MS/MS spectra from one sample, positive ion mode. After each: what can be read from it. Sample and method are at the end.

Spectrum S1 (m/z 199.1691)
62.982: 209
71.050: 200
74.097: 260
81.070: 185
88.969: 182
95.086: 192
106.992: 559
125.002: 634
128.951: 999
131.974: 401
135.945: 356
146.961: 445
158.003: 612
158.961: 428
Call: Ion C12H23O2+, likely [M+H]+ of C12H22O2; structure open. Much of the strong signal is not assigned to this ion. It comes off at 3.0 min.

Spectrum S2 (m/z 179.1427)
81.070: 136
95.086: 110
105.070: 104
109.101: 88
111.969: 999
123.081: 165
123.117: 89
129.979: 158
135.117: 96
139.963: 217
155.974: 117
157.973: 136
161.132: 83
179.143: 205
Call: Composition C12H19O+; not identified further. Much of the strong signal is not assigned to this ion. It comes off at 3.8 min.

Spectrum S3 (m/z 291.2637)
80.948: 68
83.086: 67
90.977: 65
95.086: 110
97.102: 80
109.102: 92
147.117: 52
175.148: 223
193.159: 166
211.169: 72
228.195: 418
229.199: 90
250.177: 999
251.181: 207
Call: No annotation. It comes off at 4.1 min.

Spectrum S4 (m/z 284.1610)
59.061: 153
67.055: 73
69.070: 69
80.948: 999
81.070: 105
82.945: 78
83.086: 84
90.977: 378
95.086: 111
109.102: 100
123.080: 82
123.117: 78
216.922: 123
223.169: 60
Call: By mass alone: 123.117 C9H15+, 123.080 C8H11O+, 109.102 C8H13+, 95.086 C7H11+, 83.086 C6H11+, 81.070 C6H9+, 69.070 C5H9+. It comes off at 4.2 min.

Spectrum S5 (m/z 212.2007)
57.071: 79 = C4H9+ (loss of C9H17NO)
82.945: 146
83.086: 87 = C6H11+ (loss of C7H15NO)
88.076: 358 = C4H10NO+ (loss of C9H16)
95.086: 151 = C7H11+ (loss of C6H15NO)
100.112: 187 = C6H14N+ (loss of C7H12O)
107.086: 81 = C8H11+ (loss of C5H15NO)
121.101: 89
135.117: 111 = C10H15+ (loss of C3H11NO)
141.139: 122
155.107: 76
167.154: 85
177.164: 86 = C13H21+ (loss of H2O + NH3)
212.201: 999 = precursor
Call: Ion C13H26NO+, likely [M+H]+ of C13H25NO; structure open. Estimated probability 0.76. It comes off at 4.5 min.
Ranked candidates for C13H25NO [M+H]+: N-Ethyl-4-menthane-3-carboxamide, CCNC(=O)C1CC(C)CCC1C(C)C 0.22 | none of these 0.78

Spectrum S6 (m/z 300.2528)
59.050: 56 = C3H7O+
95.086: 48 = C7H11+
121.065: 298 = C8H9O+ (loss of C9H25NO2)
149.096: 999 = C10H13O+ (loss of C7H21NO2)
150.099: 132
207.138: 83
Call: Ion C17H34NO3+, likely [M+NH4]+ of C17H30O3; structure open. Estimated probability 0.83. It comes off at 4.5 min.

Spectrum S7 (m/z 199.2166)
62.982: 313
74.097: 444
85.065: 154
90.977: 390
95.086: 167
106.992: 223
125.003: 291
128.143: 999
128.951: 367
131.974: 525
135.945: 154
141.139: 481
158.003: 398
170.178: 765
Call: By mass alone: 141.139 C8H17N2+, 128.143 C8H18N+. It comes off at 4.6 min.

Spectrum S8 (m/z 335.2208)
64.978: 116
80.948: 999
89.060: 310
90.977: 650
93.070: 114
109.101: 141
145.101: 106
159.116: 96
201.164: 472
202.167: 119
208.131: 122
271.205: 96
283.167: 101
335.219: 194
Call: Composition C20H31O4+; not identified further. A better scan would help confirm this. Much of the strong signal is not assigned to this ion. It comes off at 4.7 min.

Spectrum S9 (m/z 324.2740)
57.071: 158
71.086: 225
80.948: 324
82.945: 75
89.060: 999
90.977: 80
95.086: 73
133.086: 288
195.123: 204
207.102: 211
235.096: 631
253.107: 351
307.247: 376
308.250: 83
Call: Ion C16H38NO5+, likely [M+NH4]+ of C16H34O5; structure open. It comes off at 4.7 min.

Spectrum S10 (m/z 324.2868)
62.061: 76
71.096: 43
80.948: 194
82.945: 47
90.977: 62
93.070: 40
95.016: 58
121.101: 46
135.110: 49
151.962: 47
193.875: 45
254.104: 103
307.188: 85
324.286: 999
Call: By mass alone: 121.101 C9H13+, 93.070 C7H9+. It comes off at 4.8 min.

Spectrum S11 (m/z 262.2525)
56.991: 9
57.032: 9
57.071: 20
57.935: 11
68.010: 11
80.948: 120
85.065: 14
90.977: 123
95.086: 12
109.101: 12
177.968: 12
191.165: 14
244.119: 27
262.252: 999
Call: Best ion formula, uncertain: C18H32N+. It comes off at 5.0 min.

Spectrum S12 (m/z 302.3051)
57.071: 49 = C4H9+
69.071: 70 = C5H9+
80.948: 114
81.070: 60 = C6H9+
83.086: 70 = C6H11+
88.076: 58 = C4H10NO+
90.977: 349
95.086: 78 = C7H11+
97.101: 56 = C7H13+
98.919: 55
106.087: 92 = C4H12NO2+ (loss of C14H28)
109.101: 67 = C8H13+ (loss of C10H27NO2)
217.195: 51
302.305: 999 = precursor
Call: Ion C18H40NO2+, likely [M+H]+ of C18H39NO2; structure open. Estimated probability 0.75. It comes off at 5.2 min.
Ranked candidates for C18H36O2 [M+NH4]+: stearic acid, CCCCCCCCCCCCCCCCCC(=O)O 0.10 | none of these 0.90

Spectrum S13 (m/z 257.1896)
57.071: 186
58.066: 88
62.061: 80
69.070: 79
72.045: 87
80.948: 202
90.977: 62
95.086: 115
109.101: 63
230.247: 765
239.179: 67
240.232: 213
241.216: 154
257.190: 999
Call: By mass alone: 109.101 C8H13+, 95.086 C7H11+. It comes off at 5.4 min.

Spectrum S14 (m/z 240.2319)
57.034: 164 = C3H5O+ (loss of C12H25N)
57.071: 171 = C4H9+ (loss of C11H21NO)
69.070: 270 = C5H9+ (loss of C10H21NO)
83.086: 273 = C6H11+ (loss of C9H19NO)
90.977: 177
97.101: 220 = C7H13+ (loss of C8H17NO)
100.112: 274 = C6H14N+ (loss of C9H16O)
109.101: 178 = C8H13+ (loss of C7H17NO)
111.117: 172 = C8H15+ (loss of C7H15NO)
131.974: 206
158.154: 621 = C9H20NO+ (loss of C6H10)
159.969: 388
198.221: 201 = C13H28N+ (loss of C2H2O)
240.232: 999 = precursor
Call: Ion C15H30NO+, likely [M+H]+ of C15H29NO; structure open. Estimated probability 0.83. It comes off at 5.4 min.

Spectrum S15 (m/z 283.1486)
57.071: 147 = C4H9+
60.045: 82
69.071: 105 = C5H9+
71.086: 69 = C5H11+
80.948: 921
81.070: 84 = C6H9+
83.086: 116 = C6H11+
90.977: 285
95.086: 94 = C7H11+ (loss of C5H17O3PS)
97.102: 105 = C7H13+ (loss of C5H15O3PS)
109.101: 67 = C8H13+ (loss of C4H15O3PS)
114.961: 999 = H4O3PS+ (loss of C12H24)
171.024: 769 = C4H12O3PS+ (loss of C8H16)
216.922: 60
Call: Ion C12H28O3PS+, likely [M+H]+ of C12H27O3PS; structure open. Estimated probability 0.76. It comes off at 5.7 min.

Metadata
MS platform: Q Exactive
Run type: blank
Title: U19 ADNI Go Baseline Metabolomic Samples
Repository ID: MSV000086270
